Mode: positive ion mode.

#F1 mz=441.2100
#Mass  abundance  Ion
95.086  3  C7H11+
107.086  3  C8H11+
109.065  3  C7H9O+
119.086  4  C9H11+
123.081  3  C8H11O+
135.081  3  C9H11O+
173.097  3  C12H13O+
229.143  11  C12H21O4+
230.147  17
441.211  100  C20H34NaO9+ (precursor)
Result: Composition C20H34NaO9+; not identified further. Another ion of the same compound would help confirm this. Confidence 0.93. Elutes at 7.8 min.

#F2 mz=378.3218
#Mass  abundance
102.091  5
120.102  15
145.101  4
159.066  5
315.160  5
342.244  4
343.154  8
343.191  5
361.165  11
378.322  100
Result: By mass alone: 145.101 C11H13+, 120.102 C5H14NO2+, 102.091 C5H12NO+. Elutes at 7.8 min.

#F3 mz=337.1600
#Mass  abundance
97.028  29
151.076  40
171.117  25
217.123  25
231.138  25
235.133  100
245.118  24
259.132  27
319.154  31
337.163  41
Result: Probably not a sample metabolite as such: calcium adduct ion, CaC13H31NO4S+. Confidence 0.65. Elutes at 7.8 min.

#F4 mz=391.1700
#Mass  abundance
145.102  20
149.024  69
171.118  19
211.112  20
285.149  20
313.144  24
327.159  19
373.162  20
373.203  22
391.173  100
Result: By mass alone: 145.102 C11H13+. Elutes at 7.8 min.

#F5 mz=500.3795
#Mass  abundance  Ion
101.096  5  C6H13O+
115.075  13  C6H11O2+
117.091  100  C6H13O2+
175.133  47  C9H19O3+
192.138  10  C12H18NO+
233.175  16  C12H25O4+
309.169  15
405.192  5
447.345  9
451.197  5
Result: [M+NH4]+ of C24H50O9; probably PPG (8), CC(O)COC(C)COC(C)COC(C)COC(C)COC(C)COC(C)COC(C)CO or a near isomer. Class: Organooxygen compounds. Confidence 0.80. Elutes at 7.8 min.
Chance of each structure for C24H50O9 [M+NH4]+: PPG (8), CC(O)COC(C)COC(C)COC(C)COC(C)COC(C)COC(C)COC(C)CO (0.21); none of these (0.79)

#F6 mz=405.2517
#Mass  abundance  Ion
174.128  16  C12H16N+
196.207  6  C13H26N+
214.121  100  C12H17NNaO+
214.217  20  C13H28NO+
219.150  10  C13H19N2O+
225.128  5  C16H17O+
281.154  6  C19H21O2+
327.160  7
373.161  6
387.175  8
Result: Composition C24H34N2NaO2+; not identified further. A better scan would help confirm this. Confidence 0.94. Elutes at 7.8 min.

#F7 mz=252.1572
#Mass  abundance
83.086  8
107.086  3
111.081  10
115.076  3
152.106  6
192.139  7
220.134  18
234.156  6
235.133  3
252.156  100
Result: By mass alone: 115.076 C6H11O2+, 111.081 C7H11O+, 83.086 C6H11+. Elutes at 7.8 min.

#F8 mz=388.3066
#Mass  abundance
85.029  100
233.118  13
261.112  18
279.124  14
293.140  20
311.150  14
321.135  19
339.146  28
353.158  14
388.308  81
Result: Composition C21H42NO5+; not identified further. Elutes at 7.9 min.

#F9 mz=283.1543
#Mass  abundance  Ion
83.086  17  C6H11+
85.029  19  C4H5O2+
107.086  45  C8H11+
125.096  100  C8H13O+
139.076  17  C8H11O2+
141.055  25  C7H9O3+
149.060  30  C9H9O2+
181.123  44  C11H17O2+
205.123  30  C13H17O2+
223.133  80  C13H19O3+
Result: C15H23O5+; most likely C15H22O5 as [M+H]+. No structure assigned. Confidence 0.88. Elutes at 7.9 min.

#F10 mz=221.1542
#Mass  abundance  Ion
95.086  37  C7H11+
105.070  34  C8H9+
119.086  77  C9H11+
133.101  48  C10H13+
147.117  58  C11H15+
161.096  52  C11H13O+
161.133  45  C12H17+
175.149  38  C13H19+
203.180  100
221.154  57  C14H21O2+ (precursor)
Result: Composition C14H21O2+; not identified further. Confidence 0.99. Elutes at 8.0 min.

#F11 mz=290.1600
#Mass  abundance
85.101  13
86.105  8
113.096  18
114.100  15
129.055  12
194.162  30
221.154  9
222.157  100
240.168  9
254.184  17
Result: Composition C13H24NO6+; not identified further. A better scan would help confirm this. Much of the strong signal is not assigned to this ion. Elutes at 8.0 min.

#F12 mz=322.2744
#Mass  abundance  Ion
101.060  79  C5H9O2+
118.086  60  C5H12NO2+
130.087  43  C6H12NO2+
184.134  53  C10H18NO2+
186.149  47  C10H20NO2+
198.149  23  C11H20NO2+
252.196  46  C15H26NO2+
254.212  97  C15H28NO2+
305.175  17
322.274  100  C20H36NO2+ (precursor)
Result: C20H36NO2+; most likely C20H35NO2 as [M+H]+. No structure assigned. Confidence 0.89. Elutes at 8.0 min.

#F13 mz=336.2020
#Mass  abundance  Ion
87.044  45  C4H7O2+
97.065  43  C6H9O+
101.060  35  C5H9O2+
115.076  31  C6H11O2+
125.096  20  C8H13O+
129.091  100  C7H13O2+
155.071  14  C8H11O3+
203.128  26  C10H19O4+
301.202  35
319.154  17
Result: C15H30NO7+; most likely C15H26O7 as [M+NH4]+. No structure assigned. A better scan would help confirm this. Confidence 0.84. Elutes at 8.0 min.

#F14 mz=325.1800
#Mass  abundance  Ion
81.070  36  C6H9+
101.060  42  C5H9O2+
109.101  40  C8H13+
111.044  29  C6H7O2+
119.086  34  C9H11+
129.055  31  C6H9O3+
175.148  44  C13H19+
203.143  41  C14H19O+
221.154  100  C14H21O2+
239.165  41
Result: Best ion formula, uncertain: C21H25O3+. A better scan would help confirm this. Confidence 0.85. Elutes at 8.0 min.

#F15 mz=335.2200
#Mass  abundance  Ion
171.117  28  C13H15+
173.133  40  C13H17+
205.123  33  C13H17O2+
217.123  29  C14H17O2+
219.138  34  C14H19O2+
243.138  45
299.200  49  C20H27O2+
305.211  56  C19H29O3+
317.211  100  C20H29O3+
335.222  57  C20H31O4+ (precursor)
Result: C20H31O4+; most likely C20H30O4 as [M+H]+. No structure assigned. Confidence 0.83. Elutes at 8.1 min.

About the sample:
Source given for the study: environmental samples
Acquired on: Q Exactive
This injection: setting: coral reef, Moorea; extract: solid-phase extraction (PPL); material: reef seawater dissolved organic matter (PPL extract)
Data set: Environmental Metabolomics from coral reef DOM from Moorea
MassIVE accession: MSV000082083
